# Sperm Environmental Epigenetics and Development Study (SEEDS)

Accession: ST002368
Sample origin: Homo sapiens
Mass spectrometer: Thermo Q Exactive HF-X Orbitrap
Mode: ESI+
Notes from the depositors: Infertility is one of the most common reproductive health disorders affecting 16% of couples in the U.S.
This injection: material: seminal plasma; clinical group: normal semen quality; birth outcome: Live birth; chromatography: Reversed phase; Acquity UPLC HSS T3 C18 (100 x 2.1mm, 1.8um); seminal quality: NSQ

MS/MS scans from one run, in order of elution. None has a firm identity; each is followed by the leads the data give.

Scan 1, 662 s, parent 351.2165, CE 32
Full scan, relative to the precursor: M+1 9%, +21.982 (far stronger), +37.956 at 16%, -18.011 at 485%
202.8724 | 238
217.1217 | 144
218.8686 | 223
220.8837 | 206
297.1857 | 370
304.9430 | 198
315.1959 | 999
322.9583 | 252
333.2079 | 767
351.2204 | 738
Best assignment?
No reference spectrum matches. Formula: undetermined. Mass differences fit 2 H2O to 315.1959, 3 H2O to 297.1857.

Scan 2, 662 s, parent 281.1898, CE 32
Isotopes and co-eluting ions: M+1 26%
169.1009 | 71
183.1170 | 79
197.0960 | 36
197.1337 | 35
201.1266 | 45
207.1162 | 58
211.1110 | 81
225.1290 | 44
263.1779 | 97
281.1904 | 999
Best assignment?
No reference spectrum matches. Formula: undetermined. By mass alone: 169.1009 C13H13+.

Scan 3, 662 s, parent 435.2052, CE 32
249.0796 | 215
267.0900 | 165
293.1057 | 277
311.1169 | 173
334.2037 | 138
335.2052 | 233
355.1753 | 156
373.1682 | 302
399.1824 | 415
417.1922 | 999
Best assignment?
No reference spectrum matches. Formula: undetermined. The spectrum may be mixed.

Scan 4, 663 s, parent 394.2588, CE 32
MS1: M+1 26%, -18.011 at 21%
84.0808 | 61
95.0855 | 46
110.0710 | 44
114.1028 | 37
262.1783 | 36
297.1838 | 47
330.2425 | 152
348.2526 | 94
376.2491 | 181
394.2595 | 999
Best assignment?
Best ion formula, uncertain: C22H36NO5+.
Fragment ions: 84.0808 C5H10N+; 95.0855 C7H11+; 330.2425 C21H32NO2+ loss of CH2O2 + H2O; 348.2526 C21H34NO3+ loss of CH2O2; 376.2491 C22H34NO4+ loss of H2O; 394.2595 precursor

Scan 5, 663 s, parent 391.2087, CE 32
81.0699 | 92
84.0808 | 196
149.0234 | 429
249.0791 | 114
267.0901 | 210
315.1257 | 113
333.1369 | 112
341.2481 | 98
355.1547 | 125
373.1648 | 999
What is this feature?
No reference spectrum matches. Formula: undetermined. By mass alone: 84.0808 C5H10N+, 81.0699 C6H9+. Possible markers: 84.0808 (lysine or pipecolate immonium). The spectrum may be mixed.

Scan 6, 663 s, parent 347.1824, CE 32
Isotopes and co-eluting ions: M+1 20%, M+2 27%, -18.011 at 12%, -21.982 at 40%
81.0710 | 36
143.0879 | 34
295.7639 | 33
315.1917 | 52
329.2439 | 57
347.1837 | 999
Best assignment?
Best ion formula, uncertain: C18H28NaO5+. This scan alone may not settle the call.

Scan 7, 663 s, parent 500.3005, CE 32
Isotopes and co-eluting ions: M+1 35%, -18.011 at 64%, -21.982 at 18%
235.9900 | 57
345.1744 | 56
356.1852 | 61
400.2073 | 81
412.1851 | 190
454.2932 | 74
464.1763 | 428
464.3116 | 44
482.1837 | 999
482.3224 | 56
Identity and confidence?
The ion is C29H42NO6+. This scan alone may not settle the call.

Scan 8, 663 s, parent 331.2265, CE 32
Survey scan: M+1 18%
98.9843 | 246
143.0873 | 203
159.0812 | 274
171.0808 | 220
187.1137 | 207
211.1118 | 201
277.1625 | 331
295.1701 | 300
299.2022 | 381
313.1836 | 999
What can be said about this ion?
Best ion formula, uncertain: C21H31O3+.

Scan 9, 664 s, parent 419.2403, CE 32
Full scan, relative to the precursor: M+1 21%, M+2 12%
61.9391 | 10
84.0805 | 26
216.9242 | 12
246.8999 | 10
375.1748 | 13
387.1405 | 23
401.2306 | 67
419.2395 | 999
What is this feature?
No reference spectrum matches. Formula: undetermined. Mass differences fit H2O to 401.2306. By mass alone: 84.0805 C5H10N+. Possible markers: 84.0805 (lysine or pipecolate immonium).

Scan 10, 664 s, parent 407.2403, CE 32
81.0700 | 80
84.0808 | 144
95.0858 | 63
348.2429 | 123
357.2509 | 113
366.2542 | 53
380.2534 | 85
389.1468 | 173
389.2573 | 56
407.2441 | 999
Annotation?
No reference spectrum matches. Formula: undetermined. By mass alone: 95.0858 C7H11+, 84.0808 C5H10N+, 81.0700 C6H9+. Possible markers: 84.0808 (lysine or pipecolate immonium). The spectrum may be mixed.

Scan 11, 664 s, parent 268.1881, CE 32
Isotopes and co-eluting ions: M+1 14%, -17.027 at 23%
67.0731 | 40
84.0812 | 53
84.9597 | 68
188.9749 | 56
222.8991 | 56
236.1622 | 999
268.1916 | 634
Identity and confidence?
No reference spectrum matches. Formula: undetermined. Mass differences fit CH4O to 236.1622. By mass alone: 84.0812 C5H10N+.

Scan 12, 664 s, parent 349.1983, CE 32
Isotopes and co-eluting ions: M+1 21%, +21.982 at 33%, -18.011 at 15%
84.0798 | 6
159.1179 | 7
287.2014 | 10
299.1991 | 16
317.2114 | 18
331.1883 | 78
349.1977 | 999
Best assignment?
Likely formula C18H30O5 ([M+Na]+, ion C18H30NaO5+).
Structure candidates for C18H30O5 [M+Na]+, most likely first: 2,3-Dinor-PGE1, CCCCCC(O)C=CC1C(O)CC(=O)C1CCCCC(=O)O: 7%; 16-E1c-PhytoP, CCC(O)C=CC1C(O)CC(=O)C1CCCCCCCC(=O)O: 5%; none of these: 88%
Fragment ions: 159.1179 C12H15+; 331.1883 C18H28NaO4+ loss of H2O; 349.1977 precursor

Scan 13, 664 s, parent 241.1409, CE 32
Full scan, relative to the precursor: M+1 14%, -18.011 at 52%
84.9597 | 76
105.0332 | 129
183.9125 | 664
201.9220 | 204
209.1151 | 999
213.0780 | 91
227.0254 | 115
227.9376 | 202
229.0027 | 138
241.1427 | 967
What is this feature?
Best ion formula, uncertain: C11H22NaO4+. This scan alone may not settle the call.

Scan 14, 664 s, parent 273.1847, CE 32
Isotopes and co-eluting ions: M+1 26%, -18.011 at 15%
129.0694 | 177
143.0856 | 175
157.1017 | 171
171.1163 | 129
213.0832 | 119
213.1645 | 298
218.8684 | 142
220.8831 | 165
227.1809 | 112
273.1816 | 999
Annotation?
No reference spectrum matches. Tentative formulas, best first: C18H25O2+ (53% of fragment height). Assuming C18H25O2+: fragment formulas: 213.1645 C16H21+, 171.1163 C13H15+, 157.1017 C12H13+, 143.0856 C11H11+, 129.0694 C10H9+. Mass differences fit C2H4O2 to 213.1645.

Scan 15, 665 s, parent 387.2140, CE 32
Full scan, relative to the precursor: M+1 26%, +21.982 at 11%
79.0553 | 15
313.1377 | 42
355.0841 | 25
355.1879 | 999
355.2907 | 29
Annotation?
Best ion formula, uncertain: C21H32NaO5+. Another ion of the same compound would help confirm this.
Fragment ions: 355.1879 C20H28NaO4+ loss of CH4O

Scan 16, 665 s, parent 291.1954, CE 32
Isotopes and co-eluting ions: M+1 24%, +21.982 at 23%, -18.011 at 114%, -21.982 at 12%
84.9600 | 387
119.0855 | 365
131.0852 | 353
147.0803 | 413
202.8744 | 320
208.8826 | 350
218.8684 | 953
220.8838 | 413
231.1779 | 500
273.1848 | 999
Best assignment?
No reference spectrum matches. Formula: undetermined. Mass differences fit H2O to 273.1848. By mass alone: 131.0852 C10H11+, 119.0855 C9H11+.

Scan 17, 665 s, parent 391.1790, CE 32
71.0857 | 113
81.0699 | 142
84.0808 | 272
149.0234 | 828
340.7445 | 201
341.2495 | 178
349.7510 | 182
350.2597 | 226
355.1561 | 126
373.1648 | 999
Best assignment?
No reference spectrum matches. Formula: undetermined. By mass alone: 84.0808 C5H10N+, 81.0699 C6H9+, 71.0857 C5H11+. Possible markers: 84.0808 (lysine or pipecolate immonium). The spectrum may be mixed.

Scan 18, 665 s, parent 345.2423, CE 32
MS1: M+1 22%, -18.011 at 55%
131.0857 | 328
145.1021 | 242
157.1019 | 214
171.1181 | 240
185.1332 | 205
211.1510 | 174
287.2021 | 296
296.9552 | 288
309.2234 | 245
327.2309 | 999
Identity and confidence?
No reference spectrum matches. Tentative formulas, best first: C22H33O3+ (42% of fragment height). Assuming C22H33O3+: fragment formulas: 327.2309 C22H31O2+, 185.1332 C14H17+, 157.1019 C12H13+, 145.1021 C11H13+, 131.0857 C10H11+. Mass differences fit H2O to 327.2309.

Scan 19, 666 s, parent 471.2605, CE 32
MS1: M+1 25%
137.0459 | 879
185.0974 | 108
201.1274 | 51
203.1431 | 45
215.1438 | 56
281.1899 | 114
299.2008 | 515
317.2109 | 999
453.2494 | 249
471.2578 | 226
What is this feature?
Best ion formula, uncertain: C25H35N4O5+. Another ion of the same compound would help confirm this.
Fragment ions: 137.0459 C5H5N4O+; 201.1274 C14H17O+; 203.1431 C14H19O+; 215.1438 C15H19O+; 281.1899 C20H25O+; 299.2008 C20H27O2+; 317.2109 C20H29O3+; 453.2494 C25H33N4O4+ loss of H2O; 471.2578 precursor

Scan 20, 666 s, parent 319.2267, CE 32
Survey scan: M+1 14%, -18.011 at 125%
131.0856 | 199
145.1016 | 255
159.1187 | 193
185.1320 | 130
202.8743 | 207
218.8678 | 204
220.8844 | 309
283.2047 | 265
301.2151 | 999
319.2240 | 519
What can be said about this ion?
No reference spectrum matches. Formula: undetermined. Mass differences fit H2O to 301.2151, 2 H2O to 283.2047. By mass alone: 145.1016 C11H13+, 131.0856 C10H11+.

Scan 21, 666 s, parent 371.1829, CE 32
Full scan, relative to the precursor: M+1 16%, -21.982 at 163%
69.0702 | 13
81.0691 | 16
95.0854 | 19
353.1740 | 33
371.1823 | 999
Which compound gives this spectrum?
The ion is C20H28NaO5+.
Fragment ions: 69.0702 C5H9+; 81.0691 C6H9+; 95.0854 C7H11+; 371.1823 precursor

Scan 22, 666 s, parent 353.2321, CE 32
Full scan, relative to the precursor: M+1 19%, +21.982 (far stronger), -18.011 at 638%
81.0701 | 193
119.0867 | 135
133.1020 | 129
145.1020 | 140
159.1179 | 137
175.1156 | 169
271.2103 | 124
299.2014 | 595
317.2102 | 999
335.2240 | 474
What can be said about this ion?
Likely formula C20H32O5 ([M+H]+, ion C20H33O5+).
Structure candidates for C20H32O5 [M+H]+, most likely first: 15-keto Prostaglandin E1, CCCCCC(=O)C=CC1C(O)CC(=O)C1CCCCCCC(=O)O: 15%; 20-hydroxy prostaglandin A1, O=C(O)CCCCCCC1C(=O)C=CC1C=CC(O)CCCCCO: 8%; none of these: 77%
Fragment ions: 81.0701 C6H9+; 133.1020 C10H13+; 145.1020 C11H13+; 159.1179 C12H15+; 299.2014 C20H27O2+ loss of 3 H2O; 317.2102 C20H29O3+ loss of 2 H2O

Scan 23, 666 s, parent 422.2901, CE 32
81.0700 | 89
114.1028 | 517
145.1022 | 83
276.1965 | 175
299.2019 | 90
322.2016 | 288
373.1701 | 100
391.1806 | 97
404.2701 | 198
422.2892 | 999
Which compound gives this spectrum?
Best ion formula, uncertain: C24H40NO5+. The spectrum may be mixed.

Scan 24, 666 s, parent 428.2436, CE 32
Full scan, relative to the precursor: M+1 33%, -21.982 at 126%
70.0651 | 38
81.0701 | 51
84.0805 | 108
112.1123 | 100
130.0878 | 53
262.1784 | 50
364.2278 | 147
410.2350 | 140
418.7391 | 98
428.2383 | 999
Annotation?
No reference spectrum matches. Formula: undetermined. Mass differences fit CH2O2 + H2O to 364.2278. By mass alone: 112.1123 C7H14N+, 84.0805 C5H10N+, 81.0701 C6H9+, 70.0651 C4H8N+. Possible markers: 84.0805 (lysine or pipecolate immonium), 70.0651 (proline immonium).

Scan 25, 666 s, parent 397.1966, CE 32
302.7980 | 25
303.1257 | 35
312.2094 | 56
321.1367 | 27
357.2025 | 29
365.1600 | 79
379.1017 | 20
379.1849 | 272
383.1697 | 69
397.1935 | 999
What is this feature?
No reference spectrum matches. Formula: undetermined. The spectrum may be mixed.

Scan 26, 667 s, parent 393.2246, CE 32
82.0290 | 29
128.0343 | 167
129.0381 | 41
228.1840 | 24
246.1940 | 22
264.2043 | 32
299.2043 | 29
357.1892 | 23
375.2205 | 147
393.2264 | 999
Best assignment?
The ion is C20H34NaO6+. This scan alone may not settle the call. The spectrum may be mixed.

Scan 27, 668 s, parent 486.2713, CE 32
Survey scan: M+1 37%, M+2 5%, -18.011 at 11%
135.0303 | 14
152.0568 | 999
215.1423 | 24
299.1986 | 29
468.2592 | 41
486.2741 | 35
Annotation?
Best ion formula, uncertain: C25H36N5O5+.
Fragment ions: 152.0568 C5H6N5O+; 468.2592 C25H34N5O4+ loss of H2O; 486.2741 precursor

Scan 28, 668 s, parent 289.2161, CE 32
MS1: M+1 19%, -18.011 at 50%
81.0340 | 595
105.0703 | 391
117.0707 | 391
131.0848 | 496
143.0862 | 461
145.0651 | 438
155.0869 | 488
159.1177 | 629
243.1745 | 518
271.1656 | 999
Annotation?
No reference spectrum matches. Formula: undetermined. Mass differences fit C2H6O to 243.1745. By mass alone: 143.0862 C11H11+, 105.0703 C8H9+, 81.0340 C5H5O+.

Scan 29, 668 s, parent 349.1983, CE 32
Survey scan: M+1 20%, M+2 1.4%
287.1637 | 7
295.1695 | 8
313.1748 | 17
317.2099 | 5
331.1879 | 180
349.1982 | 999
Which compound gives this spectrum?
Best ion formula, uncertain: C18H30NaO5+. This scan alone may not settle the call.
Fragment ions: 331.1879 C18H28NaO4+ loss of H2O; 349.1982 precursor

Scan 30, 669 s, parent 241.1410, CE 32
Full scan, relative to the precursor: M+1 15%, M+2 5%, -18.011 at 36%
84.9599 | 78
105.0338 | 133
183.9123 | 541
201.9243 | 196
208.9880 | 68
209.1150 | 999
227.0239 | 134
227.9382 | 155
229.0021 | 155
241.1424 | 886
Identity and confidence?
Best ion formula, uncertain: C11H22NaO4+. This scan alone may not settle the call.

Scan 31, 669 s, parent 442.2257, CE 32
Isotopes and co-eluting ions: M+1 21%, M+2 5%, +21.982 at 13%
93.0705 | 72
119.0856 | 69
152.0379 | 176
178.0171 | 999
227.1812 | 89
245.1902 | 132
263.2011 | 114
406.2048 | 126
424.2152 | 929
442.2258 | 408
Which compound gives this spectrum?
Best ion formula, uncertain: C22H36NO6S+.
Fragment ions: 93.0705 C7H9+; 119.0856 C9H11+; 152.0379 C4H10NO3S+; 178.0171 C5H8NO4S+; 245.1902 C17H25O+; 263.2011 C17H27O2+; 406.2048 C22H32NO4S+ loss of 2 H2O; 424.2152 C22H34NO5S+ loss of H2O; 442.2258 precursor

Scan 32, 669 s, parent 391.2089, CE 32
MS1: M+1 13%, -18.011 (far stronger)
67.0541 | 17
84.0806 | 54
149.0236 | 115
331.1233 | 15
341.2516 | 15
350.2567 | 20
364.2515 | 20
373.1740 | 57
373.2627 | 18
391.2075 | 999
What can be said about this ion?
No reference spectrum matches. Formula: undetermined. By mass alone: 84.0806 C5H10N+, 67.0541 C5H7+. Possible markers: 84.0806 (lysine or pipecolate immonium).

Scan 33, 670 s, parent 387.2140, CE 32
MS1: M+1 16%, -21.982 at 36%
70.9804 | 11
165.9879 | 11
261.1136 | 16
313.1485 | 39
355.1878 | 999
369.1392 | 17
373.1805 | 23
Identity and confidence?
Best ion formula, uncertain: C21H32NaO5+. This scan alone may not settle the call.
Fragment ions: 355.1878 C20H28NaO4+ loss of CH4O

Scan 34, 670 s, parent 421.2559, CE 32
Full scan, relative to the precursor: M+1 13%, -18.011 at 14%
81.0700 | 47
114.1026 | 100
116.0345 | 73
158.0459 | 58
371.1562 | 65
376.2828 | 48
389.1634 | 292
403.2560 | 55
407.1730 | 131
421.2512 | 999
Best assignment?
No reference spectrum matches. Formula: undetermined. By mass alone: 158.0459 C7H4N5+, 116.0345 C4H6NO3+, 114.1026 C5H12N3+, 81.0700 C6H9+.
